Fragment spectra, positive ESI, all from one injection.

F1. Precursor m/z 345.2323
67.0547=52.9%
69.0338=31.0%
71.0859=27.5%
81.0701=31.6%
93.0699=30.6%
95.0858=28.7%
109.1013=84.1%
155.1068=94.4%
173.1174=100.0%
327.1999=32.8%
Possibly a dimer of the ion at 173.1174. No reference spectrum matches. Formula: undetermined. Fragments with one fitting formula: 155.1068 C9H15O2+, 109.1013 C8H13+, 95.0858 C7H11+, 93.0699 C7H9+, 81.0701 C6H9+, 71.0859 C5H11+, 69.0338 C4H5O+, 67.0547 C5H7+. Retention time: 9.8 min.

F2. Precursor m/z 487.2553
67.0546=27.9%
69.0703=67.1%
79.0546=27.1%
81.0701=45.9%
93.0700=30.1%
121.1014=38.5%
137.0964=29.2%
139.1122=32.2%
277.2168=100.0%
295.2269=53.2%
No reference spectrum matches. Ranked ion formulas (unconfirmed): C25H35N4O6+ 0.36. Fragments with one fitting formula: 139.1122 C9H15O+, 137.0964 C9H13O+, 121.1014 C9H13+, 93.0700 C7H9+, 81.0701 C6H9+, 79.0546 C6H7+, 69.0703 C5H9+, 67.0546 C5H7+. Retention time: 9.0 min.

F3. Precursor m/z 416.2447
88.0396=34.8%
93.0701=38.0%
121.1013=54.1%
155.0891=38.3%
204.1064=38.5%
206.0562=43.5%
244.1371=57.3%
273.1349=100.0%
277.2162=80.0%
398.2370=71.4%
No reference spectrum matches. Formula: undetermined. Fragments with one fitting formula: 121.1013 C9H13+, 93.0701 C7H9+, 88.0396 C3H6NO2+. Retention time: 8.0 min.

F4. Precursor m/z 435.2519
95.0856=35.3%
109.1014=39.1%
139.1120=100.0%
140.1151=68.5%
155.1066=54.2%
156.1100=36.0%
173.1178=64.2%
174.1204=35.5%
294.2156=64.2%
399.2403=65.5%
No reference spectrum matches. Formula: undetermined. Fragments with one fitting formula: 173.1178 C9H17O3+, 155.1066 C9H15O2+, 139.1120 C9H15O+, 109.1014 C8H13+, 95.0856 C7H11+. Retention time: 7.9 min.

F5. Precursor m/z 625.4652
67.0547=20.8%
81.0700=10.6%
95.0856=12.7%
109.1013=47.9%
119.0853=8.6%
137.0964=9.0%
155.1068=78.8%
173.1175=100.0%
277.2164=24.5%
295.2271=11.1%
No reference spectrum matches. Ranked ion formulas (unconfirmed): C34H66NaO8+ 0.31. Fragments with one fitting formula: 173.1175 C9H17O3+, 155.1068 C9H15O2+, 137.0964 C9H13O+, 119.0853 C9H11+, 109.1013 C8H13+, 95.0856 C7H11+, 81.0700 C6H9+, 67.0547 C5H7+. Retention time: 11.3 min.

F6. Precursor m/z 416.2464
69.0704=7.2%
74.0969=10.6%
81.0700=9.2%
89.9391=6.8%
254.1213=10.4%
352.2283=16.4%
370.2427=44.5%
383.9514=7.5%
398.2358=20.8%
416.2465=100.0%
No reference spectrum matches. Ranked ion formulas (unconfirmed): C21H38NO5S+ 0.47. Mass differences fit H2O to 398.2358. Fragments with one fitting formula: 81.0700 C6H9+, 74.0969 C4H12N+, 69.0704 C5H9+. Retention time: 9.9 min.

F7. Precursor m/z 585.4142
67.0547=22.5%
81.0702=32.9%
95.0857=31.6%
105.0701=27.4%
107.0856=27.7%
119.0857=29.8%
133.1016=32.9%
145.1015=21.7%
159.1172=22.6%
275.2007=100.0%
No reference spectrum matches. Formula: undetermined. Fragments with one fitting formula: 159.1172 C12H15+, 145.1015 C11H13+, 133.1016 C10H13+, 119.0857 C9H11+, 107.0856 C8H11+, 105.0701 C8H9+, 95.0857 C7H11+, 81.0702 C6H9+, 67.0547 C5H7+. Retention time: 8.7 min.

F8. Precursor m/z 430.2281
109.1013=11.6% (C8H13+)
128.0169=11.6% (C5H6NOS+)
132.0117=19.6% (C4H6NO2S+)
174.0222=43.4% (C6H8NO3S+)
186.0948=23.1% (C9H16NOS+)
212.1106=12.8% (C11H18NOS+)
230.1211=11.6% (C11H20NO2S+)
258.1163=100.0% (C12H20NO3S+)
412.2156=10.1% (C21H34NO5S+)
430.2253=37.4% (C21H36NO6S+ precursor)
Tentative composition C21H36NO6S+. Confidence 0.64. Retention time: 11.6 min.

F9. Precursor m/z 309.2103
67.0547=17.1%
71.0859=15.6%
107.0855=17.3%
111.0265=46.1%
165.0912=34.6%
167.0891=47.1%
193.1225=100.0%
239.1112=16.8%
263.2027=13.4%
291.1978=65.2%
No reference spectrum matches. Formula: undetermined. Fragments with one fitting formula: 107.0855 C8H11+, 71.0859 C5H11+, 67.0547 C5H7+. Retention time: 11.8 min.

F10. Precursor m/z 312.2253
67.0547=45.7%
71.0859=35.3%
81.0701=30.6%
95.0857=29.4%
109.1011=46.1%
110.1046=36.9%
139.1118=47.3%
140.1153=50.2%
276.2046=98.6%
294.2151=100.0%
Ion formula C18H31O4+; adduct and structure open. What was isolated is the M+1 isotope of that ion. Confidence 0.97. Retention time: 10.3 min.

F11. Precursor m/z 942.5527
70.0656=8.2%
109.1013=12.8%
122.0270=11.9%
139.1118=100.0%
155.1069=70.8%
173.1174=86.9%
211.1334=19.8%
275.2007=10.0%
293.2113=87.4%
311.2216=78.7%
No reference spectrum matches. Formula: undetermined. Fragments with one fitting formula: 173.1174 C9H17O3+, 155.1069 C9H15O2+, 139.1118 C9H15O+, 109.1013 C8H13+, 70.0656 C4H8N+. Retention time: 8.3 min.

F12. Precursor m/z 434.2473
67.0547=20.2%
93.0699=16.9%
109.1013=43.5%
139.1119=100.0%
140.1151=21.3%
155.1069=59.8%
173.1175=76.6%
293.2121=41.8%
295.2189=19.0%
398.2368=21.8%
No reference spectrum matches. Ranked ion formulas (unconfirmed): C23H36N3O3S+ 0.34. Fragments with one fitting formula: 173.1175 C9H17O3+, 155.1069 C9H15O2+, 139.1119 C9H15O+, 109.1013 C8H13+, 93.0699 C7H9+, 67.0547 C5H7+. Retention time: 8.2 min.

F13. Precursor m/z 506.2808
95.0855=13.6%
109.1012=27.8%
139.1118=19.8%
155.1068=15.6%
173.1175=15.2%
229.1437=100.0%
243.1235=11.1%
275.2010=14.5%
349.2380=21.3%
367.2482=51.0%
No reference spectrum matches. Ranked ion formulas (unconfirmed): C24H46NO6P2+ 0.10. Fragments with one fitting formula: 173.1175 C9H17O3+, 155.1068 C9H15O2+, 139.1118 C9H15O+, 109.1012 C8H13+, 95.0855 C7H11+. Retention time: 8.0 min.

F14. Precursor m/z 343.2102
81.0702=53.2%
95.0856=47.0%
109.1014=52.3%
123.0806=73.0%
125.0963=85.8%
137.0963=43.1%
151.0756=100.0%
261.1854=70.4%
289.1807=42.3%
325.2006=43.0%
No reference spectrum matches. Formula: undetermined. Mass differences fit H2O to 325.2006. Fragments with one fitting formula: 151.0756 C9H11O2+, 137.0963 C9H13O+, 125.0963 C8H13O+, 123.0806 C8H11O+, 109.1014 C8H13+, 95.0856 C7H11+, 81.0702 C6H9+. Retention time: 10.9 min.

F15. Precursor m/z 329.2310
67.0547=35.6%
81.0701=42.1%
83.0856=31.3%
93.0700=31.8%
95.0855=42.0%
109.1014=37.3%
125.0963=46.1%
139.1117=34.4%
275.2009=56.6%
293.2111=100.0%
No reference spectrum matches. Formula: undetermined. Mass differences fit 2 H2O to 293.2111. Fragments with one fitting formula: 139.1117 C9H15O+, 125.0963 C8H13O+, 109.1014 C8H13+, 95.0855 C7H11+, 93.0700 C7H9+, 83.0856 C6H11+, 81.0701 C6H9+, 67.0547 C5H7+. Retention time: 10.1 min.

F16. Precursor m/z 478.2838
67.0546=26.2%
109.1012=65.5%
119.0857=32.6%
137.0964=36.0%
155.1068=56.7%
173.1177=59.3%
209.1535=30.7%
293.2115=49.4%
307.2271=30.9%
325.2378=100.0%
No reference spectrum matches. Formula: undetermined. Fragments with one fitting formula: 173.1177 C9H17O3+, 155.1068 C9H15O2+, 137.0964 C9H13O+, 119.0857 C9H11+, 109.1012 C8H13+, 67.0546 C5H7+. Retention time: 9.5 min.

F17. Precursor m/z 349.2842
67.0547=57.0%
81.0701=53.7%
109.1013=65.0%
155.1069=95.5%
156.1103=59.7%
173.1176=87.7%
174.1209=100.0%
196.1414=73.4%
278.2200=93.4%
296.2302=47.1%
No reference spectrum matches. Formula: undetermined. Fragments with one fitting formula: 155.1069 C9H15O2+, 109.1013 C8H13+, 81.0701 C6H9+, 67.0547 C5H7+. Retention time: 9.3 min.

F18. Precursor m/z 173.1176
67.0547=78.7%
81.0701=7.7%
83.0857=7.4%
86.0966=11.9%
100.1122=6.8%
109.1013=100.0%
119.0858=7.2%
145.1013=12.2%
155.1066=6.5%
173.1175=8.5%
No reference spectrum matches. Formula: undetermined. Mass differences fit CH2O2 + H2O to 109.1013. Fragments with one fitting formula: 155.1066 C9H15O2+, 109.1013 C8H13+, 100.1122 C6H14N+, 83.0857 C6H11+, 81.0701 C6H9+, 67.0547 C5H7+. Retention time: 11.2 min.

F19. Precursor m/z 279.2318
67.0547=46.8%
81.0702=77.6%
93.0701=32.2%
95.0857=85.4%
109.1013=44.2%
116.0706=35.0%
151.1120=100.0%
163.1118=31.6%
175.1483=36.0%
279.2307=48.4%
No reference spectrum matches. Formula: undetermined. Fragments with one fitting formula: 163.1118 C11H15O+, 151.1120 C10H15O+, 109.1013 C8H13+, 95.0857 C7H11+, 93.0701 C7H9+, 81.0702 C6H9+, 67.0547 C5H7+. Retention time: 10.8 min.

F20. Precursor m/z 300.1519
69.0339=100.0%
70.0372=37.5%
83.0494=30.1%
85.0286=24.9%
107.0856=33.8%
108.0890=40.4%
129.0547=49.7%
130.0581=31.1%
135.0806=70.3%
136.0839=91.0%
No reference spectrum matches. Formula: undetermined. Fragments with one fitting formula: 129.0547 C6H9O3+, 107.0856 C8H11+, 85.0286 C4H5O2+, 83.0494 C5H7O+, 69.0339 C4H5O+. Retention time: 11.2 min.

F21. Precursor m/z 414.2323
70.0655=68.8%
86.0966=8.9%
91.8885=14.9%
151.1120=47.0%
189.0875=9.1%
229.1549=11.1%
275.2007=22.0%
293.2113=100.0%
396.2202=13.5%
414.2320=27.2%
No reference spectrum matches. Ranked ion formulas (unconfirmed): C21H36NO5S+ 0.66. The first would be C21H35NO5S as [M+H]+. If C21H36NO5S+: main product ions: 396.2202 C21H34NO4S+, 293.2113 C18H29O3+, 275.2007 C18H27O2+, 151.1120 C10H15O+, 86.0966 C5H12N+, 70.0655 C4H8N+. Retention time: 8.1 min.

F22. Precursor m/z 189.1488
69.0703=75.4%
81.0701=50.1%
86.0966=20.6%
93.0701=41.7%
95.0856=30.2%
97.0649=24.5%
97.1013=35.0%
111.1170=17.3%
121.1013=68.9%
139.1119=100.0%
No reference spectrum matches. Formula: undetermined. Fragments with one fitting formula: 111.1170 C8H15+, 97.1013 C7H13+, 69.0703 C5H9+. Retention time: 9.0 min.

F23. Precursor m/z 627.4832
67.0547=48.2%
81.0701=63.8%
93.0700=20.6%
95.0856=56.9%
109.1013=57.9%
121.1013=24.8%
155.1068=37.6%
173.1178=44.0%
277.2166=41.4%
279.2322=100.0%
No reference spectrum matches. Ranked ion formulas (unconfirmed): C36H67O8+ 0.84. The first would be C36H66O8 as [M+H]+. If C36H67O8+: main product ions: 279.2322 C18H31O2+, 277.2166 C18H29O2+, 173.1178 C9H17O3+, 155.1068 C9H15O2+, 121.1013 C9H13+, 109.1013 C8H13+, 95.0856 C7H11+, 93.0700 C7H9+, 81.0701 C6H9+, 67.0547 C5H7+. Retention time: 11.2 min.

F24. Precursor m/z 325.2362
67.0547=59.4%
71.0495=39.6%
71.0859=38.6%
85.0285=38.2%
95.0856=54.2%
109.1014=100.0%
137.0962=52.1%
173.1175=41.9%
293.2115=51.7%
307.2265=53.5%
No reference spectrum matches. Formula: undetermined. Mass differences fit H2O to 307.2265. Fragments with one fitting formula: 173.1175 C9H17O3+, 137.0962 C9H13O+, 109.1014 C8H13+, 95.0856 C7H11+, 85.0285 C4H5O2+, 71.0859 C5H11+, 71.0495 C4H7O+, 67.0547 C5H7+. Retention time: 8.3 min.

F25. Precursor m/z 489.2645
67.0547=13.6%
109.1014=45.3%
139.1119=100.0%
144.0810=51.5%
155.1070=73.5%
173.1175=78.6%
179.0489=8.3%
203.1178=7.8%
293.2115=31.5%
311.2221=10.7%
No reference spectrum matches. Formula: undetermined. Fragments with one fitting formula: 173.1175 C9H17O3+, 155.1070 C9H15O2+, 144.0810 C10H10N+, 139.1119 C9H15O+, 109.1014 C8H13+, 67.0547 C5H7+. Retention time: 8.5 min.

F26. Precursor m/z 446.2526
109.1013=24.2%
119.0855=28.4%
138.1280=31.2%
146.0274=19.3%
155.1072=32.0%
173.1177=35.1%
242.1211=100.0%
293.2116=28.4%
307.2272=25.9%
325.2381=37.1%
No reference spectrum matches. Formula: undetermined. Fragments with one fitting formula: 173.1177 C9H17O3+, 155.1072 C9H15O2+, 138.1280 C9H16N+, 119.0855 C9H11+, 109.1013 C8H13+. Retention time: 9.8 min.

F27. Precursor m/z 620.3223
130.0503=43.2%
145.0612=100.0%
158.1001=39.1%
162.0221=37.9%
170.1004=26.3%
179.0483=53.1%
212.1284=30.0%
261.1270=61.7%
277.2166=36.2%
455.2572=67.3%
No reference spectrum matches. Formula: undetermined. Fragments with one fitting formula: 145.0612 C5H9N2O3+, 130.0503 C5H8NO3+. Retention time: 7.9 min.

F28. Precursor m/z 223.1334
81.0338=24.9% (C5H5O+)
117.0700=28.7% (C9H9+)
131.0857=36.6% (C10H11+)
135.1169=46.9% (C10H15+)
145.1013=26.1% (C11H13+)
149.0236=100.0%
159.1171=90.7% (C12H15+)
177.1278=26.9% (C12H17O+)
187.1120=33.4% (C13H15O+)
205.1227=29.1% (C13H17O2+)
Ion formula C13H19O3+; adduct and structure open. Confidence 0.97. Retention time: 9.5 min.

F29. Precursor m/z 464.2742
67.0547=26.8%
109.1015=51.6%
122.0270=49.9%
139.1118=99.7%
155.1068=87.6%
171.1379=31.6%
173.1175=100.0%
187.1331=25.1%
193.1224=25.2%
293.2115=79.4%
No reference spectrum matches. Formula: undetermined. Fragments with one fitting formula: 173.1175 C9H17O3+, 171.1379 C10H19O2+, 155.1068 C9H15O2+, 139.1118 C9H15O+, 109.1015 C8H13+, 67.0547 C5H7+. Retention time: 9.4 min.

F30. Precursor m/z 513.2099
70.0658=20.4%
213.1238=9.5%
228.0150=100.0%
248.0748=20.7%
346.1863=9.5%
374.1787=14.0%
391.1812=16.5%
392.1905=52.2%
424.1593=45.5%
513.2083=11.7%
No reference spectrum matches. Formula: undetermined. Retention time: 9.0 min.

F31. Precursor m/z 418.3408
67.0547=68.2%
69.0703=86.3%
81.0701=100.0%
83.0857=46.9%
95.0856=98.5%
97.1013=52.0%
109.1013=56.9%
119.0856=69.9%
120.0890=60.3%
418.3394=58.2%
Ion formula C27H45O3+; adduct and structure open. What was isolated is the M+1 isotope of that ion. Confidence 0.93. Retention time: 11.3 min.

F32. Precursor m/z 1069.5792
85.0286=100.0% (C4H5O2+)
91.0392=35.3% (C3H7O3+)
97.0285=30.7% (C5H5O2+)
109.1012=17.0% (C8H13+)
127.0391=45.7% (C6H7O3+)
135.1171=18.3% (C10H15+)
145.0497=80.0% (C6H9O4+)
163.0604=45.5% (C6H11O5+)
257.2265=20.0% (C19H29+)
385.3477=82.7% (C27H45O+)
Likely formula C51H88O23 ([M+H]+, ion C51H89O23+). Confidence 0.90. Retention time: 8.2 min.

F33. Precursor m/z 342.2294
55.0550=12.3% (C4H7+)
79.0546=32.5% (C6H7+)
81.0701=100.0% (C6H9+)
95.0861=12.5% (C7H11+)
119.0859=12.7% (C9H11+)
136.1121=26.9% (C9H14N+)
162.1279=16.8% (C11H16N+)
288.1970=20.6% (C18H26NO2+)
306.2065=33.7% (C18H28NO3+)
324.2190=14.6%
Tentative composition C18H32NO5+. Confidence 0.74. Retention time: 9.0 min.

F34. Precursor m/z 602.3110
76.0219=63.5% (C2H6NS+)
97.1012=45.5% (C7H13+)
125.0965=70.4% (C8H13O+)
162.0221=90.5% (C5H8NO3S+)
171.1017=25.3% (C9H15O3+)
179.0486=100.0%
189.1123=33.1% (C9H17O4+)
233.0597=20.6%
277.2172=24.9% (C18H29O2+)
295.2281=21.2% (C18H31O3+)
Likely formula C28H47N3O9S ([M+H]+, ion C28H48N3O9S+). Confidence 0.80. Retention time: 9.1 min.

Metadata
Organism or sample type: Bacteroides thetaiotaomicron
Mass spectrometer: Q Exactive
Extract: C18 SPE, methanol-water (1:1)
Medium: PSB
Method: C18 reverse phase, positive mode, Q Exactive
Time: 72 h
Strain: VPI-5482
Treatment: Tomato extract
Data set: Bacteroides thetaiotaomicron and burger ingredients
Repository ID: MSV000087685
